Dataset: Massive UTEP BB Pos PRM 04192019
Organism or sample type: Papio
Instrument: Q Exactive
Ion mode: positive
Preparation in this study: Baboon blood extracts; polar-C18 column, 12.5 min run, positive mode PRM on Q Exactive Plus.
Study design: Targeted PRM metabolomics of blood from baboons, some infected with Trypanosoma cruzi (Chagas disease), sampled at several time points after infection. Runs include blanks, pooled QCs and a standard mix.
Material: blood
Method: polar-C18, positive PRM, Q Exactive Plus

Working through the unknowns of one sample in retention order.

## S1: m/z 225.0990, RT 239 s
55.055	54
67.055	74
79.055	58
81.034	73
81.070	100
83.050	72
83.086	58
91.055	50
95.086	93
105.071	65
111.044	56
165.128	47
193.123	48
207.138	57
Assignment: Low-mass fragments fit 95.086 C7H11+, 81.070 C6H9+, 67.055 C5H7+. Tentative formulas, best first: C9H13N4O3+ (73% of fragment height). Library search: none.

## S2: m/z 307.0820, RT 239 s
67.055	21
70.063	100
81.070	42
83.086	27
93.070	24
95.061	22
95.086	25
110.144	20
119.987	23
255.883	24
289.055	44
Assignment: Tentative composition C15H15O7+. This scan alone may not settle the call.

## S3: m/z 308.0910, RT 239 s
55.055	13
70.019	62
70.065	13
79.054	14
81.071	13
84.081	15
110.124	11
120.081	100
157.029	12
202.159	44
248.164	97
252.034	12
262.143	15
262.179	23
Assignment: Low-mass fragments fit 84.081 C5H10N+, 79.054 C6H7+, 70.065 C4H8N+. No formula scored well. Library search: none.

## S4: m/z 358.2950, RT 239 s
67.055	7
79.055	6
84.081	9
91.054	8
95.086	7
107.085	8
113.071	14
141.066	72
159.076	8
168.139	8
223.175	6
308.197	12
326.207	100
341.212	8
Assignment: Tentative composition C20H40NO4+. This scan alone may not settle the call.

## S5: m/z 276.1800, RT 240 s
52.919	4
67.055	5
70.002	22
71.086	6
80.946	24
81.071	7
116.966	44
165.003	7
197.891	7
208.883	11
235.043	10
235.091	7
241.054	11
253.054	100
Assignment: Low-mass fragments fit 81.071 C6H9+, 71.086 C5H11+. No formula scored well. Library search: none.

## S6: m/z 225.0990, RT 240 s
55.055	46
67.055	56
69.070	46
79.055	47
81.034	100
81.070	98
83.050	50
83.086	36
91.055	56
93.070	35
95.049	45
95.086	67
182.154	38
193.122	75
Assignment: Low-mass fragments fit 95.086 C7H11+, 91.055 C7H7+, 81.070 C6H9+. No formula scored well. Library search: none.

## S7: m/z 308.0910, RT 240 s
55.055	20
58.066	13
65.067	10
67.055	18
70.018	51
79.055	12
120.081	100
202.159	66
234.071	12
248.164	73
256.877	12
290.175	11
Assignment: Low-mass fragments fit 67.055 C5H7+, 58.066 C3H8N+, 55.055 C4H7+. No formula scored well. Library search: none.

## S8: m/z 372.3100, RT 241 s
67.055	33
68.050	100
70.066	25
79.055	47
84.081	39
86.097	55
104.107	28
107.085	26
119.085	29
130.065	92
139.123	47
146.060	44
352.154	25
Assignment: Tentative composition C21H42NO4+. This scan alone may not settle the call. Estimated probability 0.87.

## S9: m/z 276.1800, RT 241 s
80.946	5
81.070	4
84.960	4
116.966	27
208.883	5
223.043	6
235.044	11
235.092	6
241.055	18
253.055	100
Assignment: Tentative composition C13H26NO5+. The call may need more than this one scan. Some main peaks are unassigned, so the spectrum may be mixed.

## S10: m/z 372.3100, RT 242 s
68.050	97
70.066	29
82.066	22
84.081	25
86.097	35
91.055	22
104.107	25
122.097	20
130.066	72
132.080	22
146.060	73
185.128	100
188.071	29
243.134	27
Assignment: Tentative composition C21H42NO4+. This scan alone may not settle the call. Estimated probability 0.80.

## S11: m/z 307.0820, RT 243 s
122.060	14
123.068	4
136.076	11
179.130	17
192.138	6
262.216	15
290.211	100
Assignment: Tentative composition C15H15O7+. This scan alone may not settle the call.

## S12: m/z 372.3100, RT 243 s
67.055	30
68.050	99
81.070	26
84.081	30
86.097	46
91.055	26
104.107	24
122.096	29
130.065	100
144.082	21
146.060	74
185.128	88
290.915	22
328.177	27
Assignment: Tentative composition C21H42NO4+. This scan alone may not settle the call. Estimated probability 0.81.

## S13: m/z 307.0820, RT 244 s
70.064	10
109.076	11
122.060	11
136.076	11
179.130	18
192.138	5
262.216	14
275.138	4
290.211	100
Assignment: Tentative composition C15H15O7+. This scan alone may not settle the call.

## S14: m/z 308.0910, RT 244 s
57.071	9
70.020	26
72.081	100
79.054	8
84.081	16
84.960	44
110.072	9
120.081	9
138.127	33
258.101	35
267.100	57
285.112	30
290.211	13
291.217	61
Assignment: Low-mass fragments fit 84.081 C5H10N+, 72.081 C4H10N+, 57.071 C4H9+. No formula scored well. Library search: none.

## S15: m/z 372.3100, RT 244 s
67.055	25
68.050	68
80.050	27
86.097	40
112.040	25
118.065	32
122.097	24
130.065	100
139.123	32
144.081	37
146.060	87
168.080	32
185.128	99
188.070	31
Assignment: Tentative composition C21H42NO4+. This scan alone may not settle the call. Estimated probability 0.82.
